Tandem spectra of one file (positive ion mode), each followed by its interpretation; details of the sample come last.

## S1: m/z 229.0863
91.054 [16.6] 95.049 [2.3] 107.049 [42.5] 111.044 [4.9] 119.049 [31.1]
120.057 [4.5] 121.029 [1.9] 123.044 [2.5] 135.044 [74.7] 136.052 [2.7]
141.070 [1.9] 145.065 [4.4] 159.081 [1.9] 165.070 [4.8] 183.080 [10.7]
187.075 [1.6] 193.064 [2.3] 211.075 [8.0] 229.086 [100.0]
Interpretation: [M+H]+ of C14H12O3, probably O=C1C=C(C=Cc2ccc(O)cc2)C=C(O)C1. Eluted at 6.6 min.
Candidates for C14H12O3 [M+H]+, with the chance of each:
O=C1C=C(C=Cc2ccc(O)cc2)C=C(O)C1, p=0.75
not listed, p=0.25
Fragment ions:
91.054 = C7H7+ benzyl/tropylium
107.049 = C7H7O+ (loss of C7H6O2)
111.044 = C6H7O2+ from *C1=CC(=O)CC(O)=C1
119.049 = C8H7O+ from *C=Cc1ccc(O)cc1
135.044 = C8H7O2+ from *C=CC1=CC(=O)CC(O)=C1
145.065 = C10H9O+ (loss of C4H4O2)
165.070 = C13H9+ (loss of CH2O2 + H2O)
183.080 = C13H11O+ (loss of CH2O2)
211.075 = C14H11O2+ (loss of H2O)
229.086 = precursor

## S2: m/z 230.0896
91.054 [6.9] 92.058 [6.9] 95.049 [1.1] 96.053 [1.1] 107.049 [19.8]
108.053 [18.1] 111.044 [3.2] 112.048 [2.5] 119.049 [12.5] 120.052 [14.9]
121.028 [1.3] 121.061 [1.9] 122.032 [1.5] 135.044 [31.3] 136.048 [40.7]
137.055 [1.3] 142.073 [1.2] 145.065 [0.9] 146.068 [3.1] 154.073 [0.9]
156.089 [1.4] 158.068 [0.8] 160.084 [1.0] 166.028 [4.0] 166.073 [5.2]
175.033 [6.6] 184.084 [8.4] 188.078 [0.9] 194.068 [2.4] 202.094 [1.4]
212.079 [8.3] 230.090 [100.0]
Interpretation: The ion is C14H13O3+. The selected precursor is its M+1 isotope peak. Eluted at 6.7 min.

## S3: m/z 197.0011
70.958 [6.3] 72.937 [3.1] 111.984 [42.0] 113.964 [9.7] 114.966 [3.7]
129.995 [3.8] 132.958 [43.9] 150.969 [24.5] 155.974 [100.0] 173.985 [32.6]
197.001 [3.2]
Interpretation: Reads as inorganic or metal-containing ion. Eluted at 6.7 min.

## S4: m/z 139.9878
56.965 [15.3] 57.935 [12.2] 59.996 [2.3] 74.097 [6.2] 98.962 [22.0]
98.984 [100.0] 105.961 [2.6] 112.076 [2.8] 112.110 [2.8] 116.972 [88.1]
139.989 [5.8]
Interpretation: Reads as inorganic or metal-containing ion. Eluted at 6.7 min.

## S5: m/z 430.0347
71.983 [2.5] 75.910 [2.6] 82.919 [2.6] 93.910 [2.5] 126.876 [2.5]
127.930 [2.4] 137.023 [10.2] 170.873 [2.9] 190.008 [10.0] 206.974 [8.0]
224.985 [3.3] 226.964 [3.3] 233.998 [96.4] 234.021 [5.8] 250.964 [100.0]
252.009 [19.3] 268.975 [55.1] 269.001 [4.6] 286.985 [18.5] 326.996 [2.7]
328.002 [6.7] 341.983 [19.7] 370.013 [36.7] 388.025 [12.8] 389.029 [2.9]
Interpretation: Neutral losses: C2H4O2 to 370.013. Formula candidates: C18H12N3O8S+, score 0.58. Assuming C18H12N3O8S+: main product ions: 286.985 C10H7O8S+, 137.023 C7H5O3+. Eluted at 6.7 min.

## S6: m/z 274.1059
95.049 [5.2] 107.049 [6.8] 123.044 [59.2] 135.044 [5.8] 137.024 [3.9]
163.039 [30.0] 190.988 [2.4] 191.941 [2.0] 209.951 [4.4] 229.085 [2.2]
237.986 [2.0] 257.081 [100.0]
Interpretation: Ion formula probably C15H16NO4+. Eluted at 6.8 min.
Fragment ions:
95.049 = C6H7O+ (loss of C9H9NO3)
107.049 = C7H7O+ (loss of C8H9NO3)
123.044 = C7H7O2+ (loss of C8H9NO2)
135.044 = C8H7O2+ (loss of C7H9NO2)
163.039 = C9H7O3+ (loss of C6H9NO)
257.081 = C15H13O4+ (loss of NH3)

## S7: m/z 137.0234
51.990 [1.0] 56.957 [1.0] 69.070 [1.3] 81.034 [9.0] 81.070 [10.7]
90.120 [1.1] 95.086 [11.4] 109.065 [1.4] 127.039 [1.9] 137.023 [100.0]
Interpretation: Likely formula C7H4O3 ([M+H]+, ion C7H5O3+). Eluted at 6.8 min.

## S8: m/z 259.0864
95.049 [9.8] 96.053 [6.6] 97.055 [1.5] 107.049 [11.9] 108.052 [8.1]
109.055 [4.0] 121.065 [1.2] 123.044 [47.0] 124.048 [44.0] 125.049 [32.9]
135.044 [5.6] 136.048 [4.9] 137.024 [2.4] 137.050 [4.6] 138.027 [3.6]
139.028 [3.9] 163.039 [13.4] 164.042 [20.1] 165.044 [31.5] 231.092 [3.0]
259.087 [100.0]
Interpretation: No confident match or formula. Eluted at 6.8 min.

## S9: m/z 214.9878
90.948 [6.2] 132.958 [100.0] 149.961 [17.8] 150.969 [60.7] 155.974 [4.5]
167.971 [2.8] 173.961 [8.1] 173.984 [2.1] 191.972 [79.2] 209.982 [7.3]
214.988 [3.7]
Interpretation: Reads as inorganic or metal-containing ion. Eluted at 6.9 min.

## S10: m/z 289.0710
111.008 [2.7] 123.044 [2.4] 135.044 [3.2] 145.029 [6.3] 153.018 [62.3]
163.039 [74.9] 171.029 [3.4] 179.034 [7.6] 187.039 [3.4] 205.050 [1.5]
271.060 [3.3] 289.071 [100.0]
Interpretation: [M+H]+ of C15H12O6; probably Eriodictyol, O=C1CC(c2ccc(O)c(O)c2)Oc2cc(O)cc(O)c21 or a near isomer. Likely class: Linear 1,3-diarylpropanoids. Eluted at 6.9 min.
Candidates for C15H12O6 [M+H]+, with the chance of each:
Eriodictyol, O=C1CC(c2ccc(O)c(O)c2)Oc2cc(O)cc(O)c21, p=0.47
2',3,4,4',6'-pentahydroxychalcone, O=C(C=Cc1ccc(O)c(O)c1)c1c(O)cc(O)cc1O, p=0.22
not listed, p=0.31
Fragment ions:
135.044 = C8H7O2+ (loss of C7H6O4)
145.029 = C9H5O2+ (loss of C6H8O4)
153.018 = C7H5O4+ (loss of C8H8O2)
163.039 = C9H7O3+ (loss of C6H6O3)
171.029 = C7H7O5+ (loss of C8H6O)
179.034 = C9H7O4+ (loss of C6H6O2)
187.039 = C11H7O3+ (loss of C4H6O3)
271.060 = C15H11O5+ (loss of H2O)
289.071 = precursor

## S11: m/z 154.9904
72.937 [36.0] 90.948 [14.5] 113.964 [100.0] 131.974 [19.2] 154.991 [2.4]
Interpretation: Reads as inorganic or metal-containing ion. Eluted at 7.1 min.

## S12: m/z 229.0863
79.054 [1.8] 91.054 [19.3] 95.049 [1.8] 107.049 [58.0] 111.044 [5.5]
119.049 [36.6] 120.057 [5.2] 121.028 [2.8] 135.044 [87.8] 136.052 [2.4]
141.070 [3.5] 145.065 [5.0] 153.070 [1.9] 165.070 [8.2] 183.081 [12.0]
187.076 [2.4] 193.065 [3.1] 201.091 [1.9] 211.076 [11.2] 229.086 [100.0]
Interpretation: [M+H]+ of C14H12O3, probably O=C1C=C(C=Cc2ccc(O)cc2)C=C(O)C1. Eluted at 7.1 min.
Candidates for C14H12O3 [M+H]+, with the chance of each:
O=C1C=C(C=Cc2ccc(O)cc2)C=C(O)C1, p=0.75
not listed, p=0.25
Fragment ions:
91.054 = C7H7+ benzyl/tropylium
107.049 = C7H7O+ (loss of C7H6O2)
111.044 = C6H7O2+ from *C1=CC(=O)CC(O)=C1
119.049 = C8H7O+ from *C=Cc1ccc(O)cc1
135.044 = C8H7O2+ from *C=CC1=CC(=O)CC(O)=C1
145.065 = C10H9O+ (loss of C4H4O2)
165.070 = C13H9+ (loss of CH2O2 + H2O)
183.081 = C13H11O+ (loss of CH2O2)
211.076 = C14H11O2+ (loss of H2O)
229.086 = precursor

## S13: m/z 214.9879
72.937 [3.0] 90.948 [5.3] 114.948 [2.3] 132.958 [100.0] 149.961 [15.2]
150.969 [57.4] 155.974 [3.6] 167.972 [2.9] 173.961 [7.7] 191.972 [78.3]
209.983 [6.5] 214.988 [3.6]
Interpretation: Reads as inorganic or metal-containing ion. Eluted at 7.2 min.

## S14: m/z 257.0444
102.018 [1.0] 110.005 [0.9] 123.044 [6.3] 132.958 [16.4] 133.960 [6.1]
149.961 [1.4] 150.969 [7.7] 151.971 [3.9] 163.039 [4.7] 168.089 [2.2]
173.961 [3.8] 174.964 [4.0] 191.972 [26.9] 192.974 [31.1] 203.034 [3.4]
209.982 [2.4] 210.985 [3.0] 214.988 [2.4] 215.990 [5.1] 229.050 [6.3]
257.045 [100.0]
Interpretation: Reads as inorganic or metal-containing ion. Eluted at 7.3 min.

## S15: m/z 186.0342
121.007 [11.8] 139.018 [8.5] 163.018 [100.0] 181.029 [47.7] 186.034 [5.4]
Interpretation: Reads as metal adduct ion. Eluted at 7.3 min.

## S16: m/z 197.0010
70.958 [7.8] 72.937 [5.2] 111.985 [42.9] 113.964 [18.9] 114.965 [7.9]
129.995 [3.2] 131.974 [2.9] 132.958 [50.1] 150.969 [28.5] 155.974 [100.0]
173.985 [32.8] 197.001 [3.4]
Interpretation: Reads as inorganic or metal-containing ion. Eluted at 7.4 min.

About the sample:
Species: Slackia equolifaciens
MS platform: Q Exactive
Preparation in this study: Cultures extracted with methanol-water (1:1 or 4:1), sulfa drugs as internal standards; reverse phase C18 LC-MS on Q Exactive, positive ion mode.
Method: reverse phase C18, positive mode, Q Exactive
Setting: anaerobic
Time: 72 h
Medium: PBS 1x enriched with chemical compounds
Material: bacterial culture
Extract: methanol-water 1:1
Data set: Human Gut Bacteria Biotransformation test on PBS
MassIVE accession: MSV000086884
